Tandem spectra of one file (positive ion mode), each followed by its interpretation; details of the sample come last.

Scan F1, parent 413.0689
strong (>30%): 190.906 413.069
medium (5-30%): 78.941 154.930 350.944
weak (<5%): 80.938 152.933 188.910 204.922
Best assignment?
The ion is C15H18NaO12+. Another ion of the same compound would help confirm this. tR 385 s.

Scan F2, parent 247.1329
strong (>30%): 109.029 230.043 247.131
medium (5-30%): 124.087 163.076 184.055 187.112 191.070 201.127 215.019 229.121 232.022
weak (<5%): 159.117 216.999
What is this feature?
Neutral losses: C4H8 to 191.070. Fragments with one fitting formula: 124.087 C6H10N3+, 109.029 C6H5O2+. tR 395 s.

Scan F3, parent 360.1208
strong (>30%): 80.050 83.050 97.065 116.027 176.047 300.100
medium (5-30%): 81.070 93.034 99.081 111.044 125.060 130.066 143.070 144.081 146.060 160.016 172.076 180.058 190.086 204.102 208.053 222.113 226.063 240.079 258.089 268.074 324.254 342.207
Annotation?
Neutral losses: C2H4O2 to 300.100. Ranked ion formulas (unconfirmed): C15H23NO7P+ (score 0.77, explains 96%). If C15H23NO7P+: assigned ions: 300.100 C13H19NO5P+, 268.074 C12H15NO4P+, 258.089 C11H17NO4P+, 240.079 C11H15NO3P+, 226.063 C10H13NO3P+, 222.113 C12H16NO3+, 204.102 C12H14NO2+, 190.086 C11H12NO2+, 176.047 C6H11NO3P+, 172.076 C11H10NO+, 160.016 C5H7NO3P+, 143.070 C7H11O3+, 125.060 C7H9O2+, 111.044 C6H7O2+, 99.081 C6H11O+, 97.065 C6H9O+, 93.034 C6H5O+, 83.050 C5H7O+, 81.070 C6H9+. tR 376 s.

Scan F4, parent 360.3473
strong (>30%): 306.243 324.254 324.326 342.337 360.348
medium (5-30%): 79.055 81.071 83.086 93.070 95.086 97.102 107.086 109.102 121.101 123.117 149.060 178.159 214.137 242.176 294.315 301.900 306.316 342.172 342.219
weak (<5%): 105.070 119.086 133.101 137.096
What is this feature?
The ion is C21H46NO3+. tR 386 s.

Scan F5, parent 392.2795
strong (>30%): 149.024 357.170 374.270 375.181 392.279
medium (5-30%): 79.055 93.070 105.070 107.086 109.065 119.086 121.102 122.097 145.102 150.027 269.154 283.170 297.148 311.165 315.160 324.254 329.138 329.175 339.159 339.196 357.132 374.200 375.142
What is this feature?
The ion is C23H38NO4+. tR 412 s.

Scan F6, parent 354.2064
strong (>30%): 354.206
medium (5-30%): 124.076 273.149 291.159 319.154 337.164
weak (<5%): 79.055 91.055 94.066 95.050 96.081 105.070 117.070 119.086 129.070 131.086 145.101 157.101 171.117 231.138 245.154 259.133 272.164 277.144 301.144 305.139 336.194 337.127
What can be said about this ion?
Tentative composition C22H28NO3+. Confidence 0.88. tR 395 s.
Assigned peaks: m/z 79.055 C6H7+ | m/z 91.055 C7H7+ | m/z 94.066 C6H8N+ | m/z 95.050 C6H7O+ | m/z 96.081 C6H10N+ | m/z 105.070 C8H9+ | m/z 117.070 C9H9+ | m/z 119.086 C9H11+ | m/z 124.076 C7H10NO+ | m/z 129.070 C10H9+ | m/z 131.086 C10H11+ | m/z 145.101 C11H13+ | m/z 157.101 C12H13+ | m/z 171.117 C13H15+ | m/z 231.138 C15H19O2+ | m/z 245.154 C16H21O2+ | m/z 259.133 C16H19O3+ loss of C6H9N | m/z 273.149 C17H21O3+ loss of C5H7N | m/z 354.206 C22H28NO3+ (precursor)

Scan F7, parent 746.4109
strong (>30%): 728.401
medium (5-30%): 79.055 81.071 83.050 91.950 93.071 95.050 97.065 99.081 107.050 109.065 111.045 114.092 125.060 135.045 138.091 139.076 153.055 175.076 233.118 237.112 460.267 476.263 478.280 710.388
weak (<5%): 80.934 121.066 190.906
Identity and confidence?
Likely formula C40H59NO12 ([M+H]+, ion C40H60NO12+). Confidence 0.76. tR 408 s.
Assigned peaks: m/z 79.055 C6H7+ | m/z 81.071 C6H9+ | m/z 83.050 C5H7O+ | m/z 93.071 C7H9+ | m/z 95.050 C6H7O+ | m/z 97.065 C6H9O+ | m/z 99.081 C6H11O+ | m/z 107.050 C7H7O+ | m/z 109.065 C7H9O+ | m/z 111.045 C6H7O2+ | m/z 114.092 C6H12NO+ | m/z 121.066 C8H9O+ | m/z 125.060 C7H9O2+ | m/z 135.045 C8H7O2+ | m/z 138.091 C8H12NO+ | m/z 139.076 C8H11O2+ | m/z 153.055 C8H9O3+ | m/z 175.076 C11H11O2+ | m/z 233.118 C14H17O3+ | m/z 237.112 C13H17O4+ | m/z 460.267 C23H40O9+• | m/z 478.280 C26H40NO7+ | m/z 728.401 C40H58NO11+ loss of H2O

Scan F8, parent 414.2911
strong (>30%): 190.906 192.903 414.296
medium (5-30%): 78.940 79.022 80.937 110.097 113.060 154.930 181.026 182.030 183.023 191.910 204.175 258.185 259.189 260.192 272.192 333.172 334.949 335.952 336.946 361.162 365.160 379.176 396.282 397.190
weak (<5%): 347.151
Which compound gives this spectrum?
Tentative composition C26H38NO3+. The selected precursor is its M+2 isotope peak. tR 405 s.

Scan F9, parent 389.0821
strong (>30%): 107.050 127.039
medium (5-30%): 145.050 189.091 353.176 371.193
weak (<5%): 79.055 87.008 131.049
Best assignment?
Fragments with one fitting formula: 127.039 C6H7O3+, 107.050 C7H7O+. Ranked ion formulas (unconfirmed): C23H14FO5+ (score 0.19, explains 76%); C14H17N2O11+ (score 0.13, explains 76%). tR 358 s.

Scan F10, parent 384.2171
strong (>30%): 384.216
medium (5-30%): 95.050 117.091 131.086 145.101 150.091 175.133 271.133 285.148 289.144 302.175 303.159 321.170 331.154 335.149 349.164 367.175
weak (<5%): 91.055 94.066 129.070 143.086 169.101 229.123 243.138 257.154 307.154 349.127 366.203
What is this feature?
Tentative composition C23H30NO4+. Confidence 0.72. tR 381 s.
Assigned peaks: m/z 91.055 C7H7+ | m/z 94.066 C6H8N+ | m/z 95.050 C6H7O+ | m/z 117.091 C6H13O2+ | m/z 129.070 C10H9+ | m/z 131.086 C10H11+ | m/z 143.086 C11H11+ | m/z 145.101 C11H13+ | m/z 150.091 C9H12NO+ | m/z 169.101 C13H13+ | m/z 175.133 C9H19O3+ | m/z 229.123 C15H17O2+ | m/z 243.138 C16H19O2+ | m/z 257.154 C17H21O2+ | m/z 271.133 C17H19O3+ | m/z 285.148 C18H21O3+ loss of C5H9NO | m/z 289.144 C17H21O4+ loss of C6H9N | m/z 303.159 C18H23O4+ loss of C5H7N | m/z 384.216 C23H30NO4+ (precursor)

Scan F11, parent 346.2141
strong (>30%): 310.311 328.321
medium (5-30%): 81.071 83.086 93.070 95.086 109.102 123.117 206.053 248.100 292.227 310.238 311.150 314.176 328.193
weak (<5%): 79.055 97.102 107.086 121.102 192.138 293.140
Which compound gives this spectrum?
Neutral losses: HCl to 310.238. Fragments with one fitting formula: 123.117 C9H15+, 109.102 C8H13+, 95.086 C7H11+, 93.070 C7H9+, 83.086 C6H11+, 81.071 C6H9+. tR 361 s.

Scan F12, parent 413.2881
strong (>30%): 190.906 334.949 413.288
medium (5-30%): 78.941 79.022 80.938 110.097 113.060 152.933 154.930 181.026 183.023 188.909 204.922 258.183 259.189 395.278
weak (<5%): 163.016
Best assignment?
Tentative composition C26H38NO3+. The selected precursor is its M+1 isotope peak. tR 410 s.

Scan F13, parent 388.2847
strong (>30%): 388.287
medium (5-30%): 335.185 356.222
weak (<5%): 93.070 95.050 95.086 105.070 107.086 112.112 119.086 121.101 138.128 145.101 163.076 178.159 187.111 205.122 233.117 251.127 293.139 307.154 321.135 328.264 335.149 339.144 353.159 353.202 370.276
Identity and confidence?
Tentative composition C24H38NO3+. tR 394 s.

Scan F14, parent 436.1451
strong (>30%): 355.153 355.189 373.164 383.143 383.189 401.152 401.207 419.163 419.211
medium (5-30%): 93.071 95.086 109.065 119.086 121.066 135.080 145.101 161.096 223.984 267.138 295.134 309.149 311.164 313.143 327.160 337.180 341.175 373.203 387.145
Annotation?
Fragments with one fitting formula: 121.066 C8H9O+, 119.086 C9H11+, 109.065 C7H9O+, 95.086 C7H11+, 93.071 C7H9+. tR 386 s.

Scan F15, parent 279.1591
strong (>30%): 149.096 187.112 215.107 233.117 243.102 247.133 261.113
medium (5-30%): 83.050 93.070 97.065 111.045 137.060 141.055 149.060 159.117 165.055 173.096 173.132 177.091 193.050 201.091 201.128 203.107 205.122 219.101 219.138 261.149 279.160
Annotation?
Likely formula C16H22O4 ([M+H]+, ion C16H23O4+). Confidence 0.85. tR 383 s.
Assigned peaks: m/z 83.050 C5H7O+ | m/z 93.070 C7H9+ | m/z 97.065 C6H9O+ | m/z 111.045 C6H7O2+ | m/z 137.060 C8H9O2+ | m/z 141.055 C7H9O3+ | m/z 149.060 C9H9O2+ | m/z 149.096 C10H13O+ | m/z 159.117 C12H15+ | m/z 165.055 C9H9O3+ | m/z 173.096 C12H13O+ | m/z 173.132 C13H17+ | m/z 177.091 C11H13O2+ | m/z 187.112 C13H15O+ loss of C3H8O3 | m/z 193.050 C10H9O4+ loss of C6H14 | m/z 201.091 C13H13O2+ loss of C3H10O2 | m/z 201.128 C14H17O+ loss of C2H6O3 | m/z 203.107 C13H15O2+ loss of C3H8O2 | m/z 205.122 C13H17O2+ loss of C3H6O2 | m/z 215.107 C14H15O2+ loss of C2H8O2 | m/z 219.138 C14H19O2+ loss of C2H4O2 | m/z 233.117 C14H17O3+ loss of C2H6O | m/z 247.133 C15H19O3+ loss of CH4O | m/z 261.149 C16H21O3+ loss of H2O | m/z 279.160 C16H23O4+ (precursor)

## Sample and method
Source given for the study: environmental samples
MS platform: Q Exactive
Sample: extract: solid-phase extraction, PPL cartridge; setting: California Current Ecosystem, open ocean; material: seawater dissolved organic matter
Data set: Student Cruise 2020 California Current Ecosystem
Keywords: DOM, Ocean, CCE
Accession: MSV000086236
